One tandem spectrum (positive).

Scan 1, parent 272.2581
87.0406:3 95.0836:2 110.0971:2 149.0894:2 212.2399:10 213.2468:8 219.2081:2 230.2025:4 230.2474:88[C14H32NO+ (C2H2O lost)] 231.2464:3 252.9609:3 254.2451:10 255.2220:2 272.2565:100[precursor]
What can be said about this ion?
The ion is C16H34NO2+. This scan alone may not settle the call. Estimated probability 0.95. Retention 6.0 min.

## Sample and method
Organism: Homo sapiens
MS platform: maXis
Study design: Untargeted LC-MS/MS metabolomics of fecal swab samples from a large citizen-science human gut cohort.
Clinical group: healthy
Material: feces
Extract: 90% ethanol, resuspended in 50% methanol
Study: AmericanGut3K dataset
MassIVE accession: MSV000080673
